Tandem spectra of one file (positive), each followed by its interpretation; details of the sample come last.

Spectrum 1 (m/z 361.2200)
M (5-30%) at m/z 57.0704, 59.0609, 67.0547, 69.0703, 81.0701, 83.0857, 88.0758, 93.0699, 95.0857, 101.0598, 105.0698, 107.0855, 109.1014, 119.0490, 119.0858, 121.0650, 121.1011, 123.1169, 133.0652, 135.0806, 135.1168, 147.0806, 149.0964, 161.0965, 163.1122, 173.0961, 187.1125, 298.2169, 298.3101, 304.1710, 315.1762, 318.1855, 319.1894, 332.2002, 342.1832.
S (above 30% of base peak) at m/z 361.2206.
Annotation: By mass alone: 163.1122 C11H15O+, 135.1168 C10H15+, 123.1169 C9H15+, 121.1011 C9H13+, 119.0858 C9H11+, 109.1014 C8H13+, 107.0855 C8H11+, 105.0698 C8H9+, 95.0857 C7H11+, 93.0699 C7H9+, 88.0758 C4H10NO+, 83.0857 C6H11+, 81.0701 C6H9+, 69.0703 C5H9+, 67.0547 C5H7+, 59.0609 C2H7N2+, 57.0704 C4H9+. tR 4.1 min.

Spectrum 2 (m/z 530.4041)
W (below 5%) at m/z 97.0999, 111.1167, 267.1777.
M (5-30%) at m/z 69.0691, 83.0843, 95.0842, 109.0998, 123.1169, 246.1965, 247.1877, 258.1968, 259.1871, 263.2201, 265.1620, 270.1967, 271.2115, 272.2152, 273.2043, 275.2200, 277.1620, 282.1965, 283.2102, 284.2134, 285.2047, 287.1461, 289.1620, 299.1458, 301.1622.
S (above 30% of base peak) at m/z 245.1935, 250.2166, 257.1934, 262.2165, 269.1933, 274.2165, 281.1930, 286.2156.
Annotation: By mass alone: 123.1169 C9H15+, 69.0691 C5H9+. tR 4.2 min.

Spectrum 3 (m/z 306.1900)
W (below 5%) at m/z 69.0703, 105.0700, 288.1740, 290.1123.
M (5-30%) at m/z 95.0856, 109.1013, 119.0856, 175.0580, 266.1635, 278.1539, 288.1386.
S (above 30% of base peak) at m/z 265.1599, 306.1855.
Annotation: By mass alone: 119.0856 C9H11+, 109.1013 C8H13+, 95.0856 C7H11+. tR 4.0 min.

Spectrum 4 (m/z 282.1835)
W (below 5%) at m/z 57.0340 [C3H5O+], 67.0546 [C5H7+], 69.0703 [C5H9+], 77.0058, 81.0701 [C6H9+], 83.0857 [C6H11+], 91.0542 [C7H7+], 93.0700 [C7H9+], 105.0699 [C8H9+], 107.0855 [C8H11+], 121.1012 [C9H13+], 123.1169 [C9H15+], 127.1118 [C8H15O+], 133.1012 [C10H13+], 135.1169 [C10H15+], 145.1013, 147.1172 [C11H15+], 149.1327 [C11H17+], 159.1171, 161.1336 [C12H17+], 173.1323, 175.1485 [C13H19+], 189.1648 [C14H21+ loss of H8KNO2], 191.1801 [C14H23+ loss of H6KNO2], 205.1957, 226.1228, 229.1958, 232.2147, 240.1384, 241.1618, 265.1594.
M (5-30%) at m/z 95.0856 [C7H11+], 109.1013 [C8H13+], 119.0856 [C9H11+], 231.2113.
S (above 30% of base peak) at m/z 282.1845 [precursor].
Annotation: [M+K]+ of C14H29NO2; a weak lead is N-lauroylethanolamine, CCCCCCCCCCCC(=O)NCCO or something close to it. Another ion of the same compound would help confirm this. tR 4.0 min.

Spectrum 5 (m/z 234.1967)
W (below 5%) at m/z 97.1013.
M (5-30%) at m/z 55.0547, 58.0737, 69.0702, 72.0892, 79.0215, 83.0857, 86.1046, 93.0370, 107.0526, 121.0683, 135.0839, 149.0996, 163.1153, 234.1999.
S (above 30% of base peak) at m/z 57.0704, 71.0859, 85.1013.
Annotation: Ion C13H29OS+, likely [M+H]+ of C13H28OS; structure open. The selected precursor is its M+1 isotope peak. tR 4.2 min.

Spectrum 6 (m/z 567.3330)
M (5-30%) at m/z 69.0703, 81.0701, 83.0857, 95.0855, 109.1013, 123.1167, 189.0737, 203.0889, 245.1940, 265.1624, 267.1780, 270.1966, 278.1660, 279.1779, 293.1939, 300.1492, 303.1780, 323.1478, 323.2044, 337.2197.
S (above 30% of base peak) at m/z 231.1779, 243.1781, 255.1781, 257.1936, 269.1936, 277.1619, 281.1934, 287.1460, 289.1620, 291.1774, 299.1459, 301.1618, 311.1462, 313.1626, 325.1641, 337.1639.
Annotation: Ranked ion formulas (unconfirmed): C31H51O7S+ (score 0.13, explains 95%). By mass alone: 123.1167 C9H15+, 109.1013 C8H13+, 95.0855 C7H11+, 83.0857 C6H11+, 81.0701 C6H9+, 69.0703 C5H9+. tR 4.1 min.

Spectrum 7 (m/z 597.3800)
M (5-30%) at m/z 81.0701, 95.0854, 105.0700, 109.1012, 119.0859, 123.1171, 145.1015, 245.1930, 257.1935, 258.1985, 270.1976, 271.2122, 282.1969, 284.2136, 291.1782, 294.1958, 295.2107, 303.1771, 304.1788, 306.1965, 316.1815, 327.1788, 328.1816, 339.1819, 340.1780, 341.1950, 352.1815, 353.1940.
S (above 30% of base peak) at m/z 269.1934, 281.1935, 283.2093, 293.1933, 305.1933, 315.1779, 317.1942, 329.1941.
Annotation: By mass alone: 145.1015 C11H13+, 123.1171 C9H15+, 119.0859 C9H11+, 109.1012 C8H13+, 105.0700 C8H9+, 95.0854 C7H11+, 81.0701 C6H9+. tR 4.2 min.

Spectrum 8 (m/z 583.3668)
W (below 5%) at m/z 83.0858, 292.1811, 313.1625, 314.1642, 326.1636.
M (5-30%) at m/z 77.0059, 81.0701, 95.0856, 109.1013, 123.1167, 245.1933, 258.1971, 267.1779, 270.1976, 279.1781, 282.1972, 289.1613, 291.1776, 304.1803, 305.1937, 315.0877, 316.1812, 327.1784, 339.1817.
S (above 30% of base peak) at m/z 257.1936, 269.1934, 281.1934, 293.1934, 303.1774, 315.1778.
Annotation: By mass alone: 123.1167 C9H15+, 109.1013 C8H13+, 95.0856 C7H11+, 81.0701 C6H9+. tR 4.1 min.

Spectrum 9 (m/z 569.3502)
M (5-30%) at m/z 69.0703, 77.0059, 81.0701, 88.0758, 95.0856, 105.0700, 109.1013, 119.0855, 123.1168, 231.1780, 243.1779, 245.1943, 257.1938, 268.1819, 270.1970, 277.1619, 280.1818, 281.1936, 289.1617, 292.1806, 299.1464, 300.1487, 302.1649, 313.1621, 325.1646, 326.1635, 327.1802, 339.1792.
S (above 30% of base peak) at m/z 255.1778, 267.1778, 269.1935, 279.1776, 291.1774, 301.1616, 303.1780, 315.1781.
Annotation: By mass alone: 123.1168 C9H15+, 119.0855 C9H11+, 109.1013 C8H13+, 105.0700 C8H9+, 95.0856 C7H11+, 88.0758 C4H10NO+, 81.0701 C6H9+, 69.0703 C5H9+. tR 4.0 min.

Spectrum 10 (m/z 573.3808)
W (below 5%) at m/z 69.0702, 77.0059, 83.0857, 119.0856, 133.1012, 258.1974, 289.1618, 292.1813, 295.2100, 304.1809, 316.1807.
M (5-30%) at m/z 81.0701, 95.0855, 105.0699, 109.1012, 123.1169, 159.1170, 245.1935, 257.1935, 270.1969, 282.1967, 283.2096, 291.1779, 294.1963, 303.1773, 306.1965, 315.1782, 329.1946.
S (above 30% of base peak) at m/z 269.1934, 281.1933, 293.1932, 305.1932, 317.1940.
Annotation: Ranked ion formulas (unconfirmed): C31H57O7S+ (score 0.17, explains 94%). By mass alone: 159.1170 C12H15+, 123.1169 C9H15+, 109.1012 C8H13+, 105.0699 C8H9+, 95.0855 C7H11+, 81.0701 C6H9+. tR 4.2 min.

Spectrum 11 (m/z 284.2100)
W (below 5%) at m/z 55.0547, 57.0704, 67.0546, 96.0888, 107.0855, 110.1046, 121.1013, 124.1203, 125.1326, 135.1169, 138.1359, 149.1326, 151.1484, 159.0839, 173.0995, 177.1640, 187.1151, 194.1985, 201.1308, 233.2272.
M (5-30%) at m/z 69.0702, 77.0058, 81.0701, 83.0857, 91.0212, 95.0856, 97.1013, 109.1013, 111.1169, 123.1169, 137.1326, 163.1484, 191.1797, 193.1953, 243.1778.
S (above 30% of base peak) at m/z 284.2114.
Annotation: By mass alone: 163.1484 C12H19+, 151.1484 C11H19+, 149.1326 C11H17+, 137.1326 C10H17+, 135.1169 C10H15+, 125.1326 C9H17+, 123.1169 C9H15+, 121.1013 C9H13+, 111.1169 C8H15+, 109.1013 C8H13+, 107.0855 C8H11+, 97.1013 C7H13+, 95.0856 C7H11+, 83.0857 C6H11+, 81.0701 C6H9+, 69.0702 C5H9+, 67.0546 C5H7+, 57.0704 C4H9+, 55.0547 C4H7+. tR 4.2 min.

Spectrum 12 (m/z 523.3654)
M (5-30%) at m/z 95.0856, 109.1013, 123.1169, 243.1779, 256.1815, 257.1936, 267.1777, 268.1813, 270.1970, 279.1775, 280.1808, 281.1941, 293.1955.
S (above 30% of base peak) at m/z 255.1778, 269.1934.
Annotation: By mass alone: 123.1169 C9H15+, 109.1013 C8H13+, 95.0856 C7H11+. tR 4.0 min.

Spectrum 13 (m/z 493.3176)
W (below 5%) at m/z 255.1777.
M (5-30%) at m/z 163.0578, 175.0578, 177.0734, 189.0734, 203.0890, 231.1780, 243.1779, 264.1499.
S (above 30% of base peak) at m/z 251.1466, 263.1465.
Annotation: Not annotated. tR 3.9 min.

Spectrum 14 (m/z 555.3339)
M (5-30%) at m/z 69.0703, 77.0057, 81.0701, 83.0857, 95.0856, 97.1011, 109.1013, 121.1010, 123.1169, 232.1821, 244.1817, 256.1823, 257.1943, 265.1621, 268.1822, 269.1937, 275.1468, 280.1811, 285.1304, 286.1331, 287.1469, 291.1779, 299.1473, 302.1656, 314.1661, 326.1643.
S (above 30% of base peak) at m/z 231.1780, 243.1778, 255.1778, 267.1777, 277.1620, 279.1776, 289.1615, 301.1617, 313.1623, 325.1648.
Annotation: By mass alone: 123.1169 C9H15+, 121.1010 C9H13+, 109.1013 C8H13+, 97.1011 C7H13+, 95.0856 C7H11+, 83.0857 C6H11+, 81.0701 C6H9+, 69.0703 C5H9+. tR 4.0 min.

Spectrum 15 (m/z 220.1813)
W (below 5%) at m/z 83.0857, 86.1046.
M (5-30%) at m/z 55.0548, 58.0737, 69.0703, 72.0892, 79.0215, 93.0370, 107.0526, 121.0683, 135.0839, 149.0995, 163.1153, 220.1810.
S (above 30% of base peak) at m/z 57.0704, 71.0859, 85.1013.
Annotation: Ion C12H27OS+, likely [M+H]+ of C12H26OS; structure open. The selected precursor is its M+1 isotope peak. tR 3.9 min.

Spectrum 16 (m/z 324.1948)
W (below 5%) at m/z 69.0703 [C5H9+], 77.0058, 93.0699 [C7H9+], 97.1013 [C7H13+], 105.0700 [C8H9+], 107.0858 [C8H11+], 119.0858 [C9H11+], 121.1011 [C9H13+], 123.1169 [C9H15+], 133.1013 [C10H13+], 135.1168 [C10H15+], 159.1172 [C12H15+], 161.0960 [C11H13O+], 163.1123 [C11H15O+], 172.1124 [C12H14N+], 179.0864 [C14H11+], 193.1016 [C15H13+], 212.1428 [C15H18N+], 240.1388 [C16H18NO+ loss of C5H8O], 264.1738 [C19H22N+ loss of C2H4O2], 278.1899 [C20H24N+ loss of CH2O2].
M (5-30%) at m/z 81.0701 [C6H9+], 83.0857 [C6H11+], 95.0856 [C7H11+], 109.1012 [C8H13+], 121.0649 [C8H9O+], 135.0806 [C9H11O+], 149.0963 [C10H13O+], 254.1541 [C17H20NO+ loss of C4H6O], 268.1691 [C18H22NO+ loss of C3H4O], 275.1808, 279.1775, 282.1845 [C19H24NO+ loss of C2H2O], 296.2006 [C20H26NO+ loss of CO], 306.1846 [C21H24NO+ loss of H2O].
S (above 30% of base peak) at m/z 324.1959 [precursor].
Annotation: Best ion formula, uncertain: C21H26NO2+. tR 4.0 min.

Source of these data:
Source given for the study: environmental samples
Instrument: Q Exactive
Preparation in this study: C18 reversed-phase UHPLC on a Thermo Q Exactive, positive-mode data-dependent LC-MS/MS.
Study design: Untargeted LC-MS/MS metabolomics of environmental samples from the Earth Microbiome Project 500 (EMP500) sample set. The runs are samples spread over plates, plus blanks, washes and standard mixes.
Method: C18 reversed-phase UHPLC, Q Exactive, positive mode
Project: EMP 500 Metabolomics
